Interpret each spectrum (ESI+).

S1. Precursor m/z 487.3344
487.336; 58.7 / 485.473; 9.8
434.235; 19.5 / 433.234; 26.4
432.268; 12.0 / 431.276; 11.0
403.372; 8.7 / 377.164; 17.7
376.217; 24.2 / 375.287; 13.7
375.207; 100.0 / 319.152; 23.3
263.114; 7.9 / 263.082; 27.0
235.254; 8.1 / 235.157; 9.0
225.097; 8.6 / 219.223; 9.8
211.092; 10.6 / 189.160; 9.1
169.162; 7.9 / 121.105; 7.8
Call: C30H48O3P+; most likely C30H47O3P as [M+H]+. No structure assigned. A better scan would help confirm this. Elutes at 8.4 min.
Assigned peaks: 487.336 C30H48O3P+ (precursor) | 376.217 C22H33O3P+• | 375.207 C22H32O3P+ | 263.082 C14H16O3P+
Ranked candidates for C30H47O3P [M+H]+: CCP(=O)(Oc1ccc(C(C)(C)C)cc1C(C)(C)C)Oc1ccc(C(C)(C)C)cc1C(C)(C)C (in silico), p=0.07 | bis(2,4-ditert-butyl-6-methylphenyl) hydrogen phosphite, Cc1cc(C(C)(C)C)cc(C(C)(C)C)c1OP(O)Oc1c(C)cc(C(C)(C)C)cc1C(C)(C)C, p=0.06 | bis(2,4-ditert-butylphenyl) ethyl phosphite, CCOP(Oc1ccc(C(C)(C)C)cc1C(C)(C)C)Oc1ccc(C(C)(C)C)cc1C(C)(C)C, p=0.04 | bis(2,6-ditert-butyl-4-methylphenyl) hydrogen phosphite, Cc1cc(C(C)(C)C)c(OP(O)Oc2c(C(C)(C)C)cc(C)cc2C(C)(C)C)c(C(C)(C)C)c1, p=0.04 | something else, p=0.79

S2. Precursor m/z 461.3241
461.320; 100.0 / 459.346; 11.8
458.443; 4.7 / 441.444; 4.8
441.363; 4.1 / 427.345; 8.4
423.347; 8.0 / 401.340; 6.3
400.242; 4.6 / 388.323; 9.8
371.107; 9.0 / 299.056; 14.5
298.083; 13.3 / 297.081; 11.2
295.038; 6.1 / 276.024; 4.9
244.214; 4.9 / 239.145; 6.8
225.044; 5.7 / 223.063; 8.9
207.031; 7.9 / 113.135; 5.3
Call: Ion formula probably C26H46NaO5+. The call may need more than this one scan. Elutes at 8.4 min.

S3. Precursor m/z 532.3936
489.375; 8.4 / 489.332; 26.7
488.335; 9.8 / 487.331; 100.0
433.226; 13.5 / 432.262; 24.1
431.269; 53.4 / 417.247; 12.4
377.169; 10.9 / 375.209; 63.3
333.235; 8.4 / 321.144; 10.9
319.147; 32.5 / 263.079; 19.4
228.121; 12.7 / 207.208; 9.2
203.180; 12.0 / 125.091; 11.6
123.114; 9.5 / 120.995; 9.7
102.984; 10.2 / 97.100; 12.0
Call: The ion is C32H55NO3P+. Likely class: Benzene and substituted derivatives. A better scan would help confirm this. Elutes at 8.4 min.
Assigned peaks: 487.331 C30H48O3P+ (loss of C2H7N) | 431.269 C26H40O3P+ | 375.209 C22H32O3P+ | 319.147 C18H24O3P+ | 203.180 C15H23+

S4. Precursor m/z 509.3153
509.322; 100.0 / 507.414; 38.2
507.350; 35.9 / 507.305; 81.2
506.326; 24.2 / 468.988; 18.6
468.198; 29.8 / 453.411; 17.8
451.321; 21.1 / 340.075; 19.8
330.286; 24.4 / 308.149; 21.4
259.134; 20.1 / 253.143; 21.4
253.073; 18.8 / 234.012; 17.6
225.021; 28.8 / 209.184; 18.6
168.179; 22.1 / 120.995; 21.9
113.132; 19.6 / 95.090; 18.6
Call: Small ions: 113.132 C8H17+. Elutes at 8.4 min.

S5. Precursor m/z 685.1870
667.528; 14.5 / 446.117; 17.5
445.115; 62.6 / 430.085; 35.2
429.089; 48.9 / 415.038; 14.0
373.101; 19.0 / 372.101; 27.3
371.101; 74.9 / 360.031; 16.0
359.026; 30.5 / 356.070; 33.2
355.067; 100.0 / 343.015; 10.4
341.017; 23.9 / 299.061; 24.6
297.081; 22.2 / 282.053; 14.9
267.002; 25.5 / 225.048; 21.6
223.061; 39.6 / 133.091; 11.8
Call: Likely siloxane background ion. Elutes at 8.4 min.

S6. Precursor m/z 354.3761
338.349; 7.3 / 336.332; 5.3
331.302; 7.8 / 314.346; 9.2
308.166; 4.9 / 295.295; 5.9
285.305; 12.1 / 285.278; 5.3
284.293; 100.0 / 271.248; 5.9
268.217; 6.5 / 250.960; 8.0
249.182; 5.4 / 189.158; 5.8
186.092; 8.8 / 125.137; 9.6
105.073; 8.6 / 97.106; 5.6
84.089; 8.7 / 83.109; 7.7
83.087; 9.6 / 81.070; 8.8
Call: Tentatively amylamine-C18:0, CCCCCCCCCCCCCCCCCC(=O)NCCCCC or a related isomer (C23H47NO, [M+H]+). A better scan would help confirm this. Elutes at 8.6 min.
Assigned peaks: 284.293 C18H38NO+ (loss of C5H10) | 81.070 C6H9+

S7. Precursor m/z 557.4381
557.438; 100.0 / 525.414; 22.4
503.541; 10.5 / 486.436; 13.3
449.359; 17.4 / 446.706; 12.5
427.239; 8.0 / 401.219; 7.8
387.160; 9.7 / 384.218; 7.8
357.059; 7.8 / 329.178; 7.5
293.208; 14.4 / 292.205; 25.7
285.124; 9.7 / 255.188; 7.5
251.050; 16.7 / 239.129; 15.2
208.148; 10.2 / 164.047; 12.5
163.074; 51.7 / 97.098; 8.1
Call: No confident match or formula. Elutes at 8.5 min.

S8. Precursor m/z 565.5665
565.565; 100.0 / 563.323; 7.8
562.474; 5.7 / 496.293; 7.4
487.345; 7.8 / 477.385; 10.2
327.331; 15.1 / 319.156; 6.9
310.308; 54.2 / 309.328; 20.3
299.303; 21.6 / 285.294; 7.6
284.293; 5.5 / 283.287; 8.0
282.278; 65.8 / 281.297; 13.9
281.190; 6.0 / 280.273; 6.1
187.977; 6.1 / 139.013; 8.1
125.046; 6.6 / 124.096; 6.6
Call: Ion formula probably C36H73N2O2+. Elutes at 8.4 min.
Assigned peaks: 565.565 C36H73N2O2+ (precursor) | 310.308 C20H40NO+ | 309.328 C20H41N2+ | 284.293 C18H38NO+ | 282.278 C18H36NO+ | 281.297 C18H37N2+
Ranked candidates for C36H72N2O2 [M+H]+: N-[2-(hexadecanoylamino)ethyl]octadecanamide, CCCCCCCCCCCCCCCCCC(=O)NCCNC(=O)CCCCCCCCCCCCCCC, p=0.29 | N-[4-(hexadecanoylamino)butyl]hexadecanamide, CCCCCCCCCCCCCCCC(=O)NCCCCNC(=O)CCCCCCCCCCCCCCC, p=0.05 | something else, p=0.66

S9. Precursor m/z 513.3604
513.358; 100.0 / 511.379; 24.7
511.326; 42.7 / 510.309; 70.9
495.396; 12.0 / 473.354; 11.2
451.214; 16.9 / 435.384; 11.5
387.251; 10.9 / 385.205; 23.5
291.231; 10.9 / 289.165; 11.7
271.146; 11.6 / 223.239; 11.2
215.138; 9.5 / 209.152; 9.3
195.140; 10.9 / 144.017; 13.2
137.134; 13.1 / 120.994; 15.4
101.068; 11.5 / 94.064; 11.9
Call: Ion formula probably C32H49O5+. A better scan would help confirm this. Some main peaks are unassigned, so the spectrum may be mixed. Elutes at 8.4 min.

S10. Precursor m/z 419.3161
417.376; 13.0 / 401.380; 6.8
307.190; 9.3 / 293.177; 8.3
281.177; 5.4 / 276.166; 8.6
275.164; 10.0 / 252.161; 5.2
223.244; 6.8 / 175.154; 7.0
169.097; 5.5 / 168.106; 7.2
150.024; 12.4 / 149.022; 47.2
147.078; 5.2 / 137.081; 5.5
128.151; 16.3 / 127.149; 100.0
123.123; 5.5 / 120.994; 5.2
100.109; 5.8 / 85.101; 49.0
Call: C26H43O4+; most likely C26H42O4 as [M+H]+. No structure assigned. Likely class: Benzene and substituted derivatives. Elutes at 8.5 min.
Assigned peaks: 307.190 C18H27O4+ | 293.177 C17H25O4+ | 275.164 C17H23O3+ | 137.081 C5H13O4+ | 127.149 C9H19+ | 85.101 C6H13+
Ranked candidates for C26H42O4 [M+H]+: Diisononyl phthalate, CC(C)CCCCCCOC(=O)c1ccccc1C(=O)OCCCCCCC(C)C, p=0.11 | Bis(3,5,5-trimethylhexyl) phthalate, CC(CCOC(=O)c1ccccc1C(=O)OCCC(C)CC(C)(C)C)CC(C)(C)C, p=0.07 | Di(2,6-dimethyl-4-heptyl) phthalate, CC(C)CC(CC(C)C)OC(=O)c1ccccc1C(=O)OC(CC(C)C)CC(C)C, p=0.04 | bis(3,4,4-trimethylhexyl) benzene-1,2-dicarboxylate, CCC(C)(C)C(C)CCOC(=O)c1ccccc1C(=O)OCCC(C)C(C)(C)CC, p=0.04 | Octyl decyl phthalate, CCCCCCCCCCOC(=O)c1ccccc1C(=O)OCCCCCCCC, p=0.04 | something else, p=0.70

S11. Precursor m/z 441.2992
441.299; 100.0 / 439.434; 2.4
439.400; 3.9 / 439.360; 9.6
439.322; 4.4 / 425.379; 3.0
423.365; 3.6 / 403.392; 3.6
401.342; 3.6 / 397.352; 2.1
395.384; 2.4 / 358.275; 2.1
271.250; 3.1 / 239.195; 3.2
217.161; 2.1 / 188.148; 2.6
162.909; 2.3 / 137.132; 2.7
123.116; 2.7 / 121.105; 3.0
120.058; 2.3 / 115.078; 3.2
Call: The ion is C26H42NaO4+. Another ion of the same compound would help confirm this. Elutes at 8.6 min.

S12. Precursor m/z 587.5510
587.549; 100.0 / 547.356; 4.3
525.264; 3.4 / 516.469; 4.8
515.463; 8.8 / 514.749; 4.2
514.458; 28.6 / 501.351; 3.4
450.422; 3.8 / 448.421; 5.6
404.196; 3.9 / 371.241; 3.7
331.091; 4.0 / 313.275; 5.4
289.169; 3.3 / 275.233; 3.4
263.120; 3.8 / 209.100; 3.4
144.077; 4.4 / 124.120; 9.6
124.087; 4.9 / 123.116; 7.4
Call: The ion is C36H72N2NaO2+. Another ion of the same compound would help confirm this. Elutes at 8.6 min.

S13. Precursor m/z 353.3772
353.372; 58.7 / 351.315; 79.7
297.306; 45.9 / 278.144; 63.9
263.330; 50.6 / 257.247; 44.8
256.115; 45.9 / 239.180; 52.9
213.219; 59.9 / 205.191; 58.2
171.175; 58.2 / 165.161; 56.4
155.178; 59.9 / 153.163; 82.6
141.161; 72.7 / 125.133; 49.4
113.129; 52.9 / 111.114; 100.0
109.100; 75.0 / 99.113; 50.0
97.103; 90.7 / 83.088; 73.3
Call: Small ions: 171.175 C11H23O+, 155.178 C11H23+, 153.163 C11H21+, 125.133 C9H17+. Elutes at 8.5 min.

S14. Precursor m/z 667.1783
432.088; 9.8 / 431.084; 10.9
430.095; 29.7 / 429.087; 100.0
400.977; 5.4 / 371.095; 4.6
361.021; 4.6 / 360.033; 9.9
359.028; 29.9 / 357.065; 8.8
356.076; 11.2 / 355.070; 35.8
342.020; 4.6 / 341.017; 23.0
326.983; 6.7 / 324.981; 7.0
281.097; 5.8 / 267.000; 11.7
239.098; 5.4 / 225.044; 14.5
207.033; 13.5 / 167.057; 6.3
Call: Likely siloxane background ion. Elutes at 8.4 min.

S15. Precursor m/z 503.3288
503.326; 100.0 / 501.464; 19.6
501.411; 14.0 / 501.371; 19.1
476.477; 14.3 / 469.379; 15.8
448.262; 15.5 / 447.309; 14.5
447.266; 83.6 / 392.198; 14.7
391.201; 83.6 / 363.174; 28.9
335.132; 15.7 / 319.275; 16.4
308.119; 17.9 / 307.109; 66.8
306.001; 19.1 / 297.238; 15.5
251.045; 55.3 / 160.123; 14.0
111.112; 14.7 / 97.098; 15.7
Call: Losses from the precursor: C4H8 to 447.266. Candidate ion formulas, none certain: C30H48O4P+ (score 0.59, explains 48%). Top candidate: [M+H]+ of C30H47O4P. Under C30H48O4P+: fragments: 447.266 C26H40O4P+, 391.201 C22H32O4P+, 363.174 C20H28O4P+, 307.109 C16H20O4P+, 251.045 C12H12O4P+. Elutes at 8.5 min.

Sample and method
Organism or sample type: Homo sapiens
Acquired on: maXis
Sample: extract: methanol-water (4:1); material: saliva; dentition stage: Mixed; clinical group: healthy, caries free; method: C18 reverse phase, ESI positive, maXis
Project: Children Saliva
MassIVE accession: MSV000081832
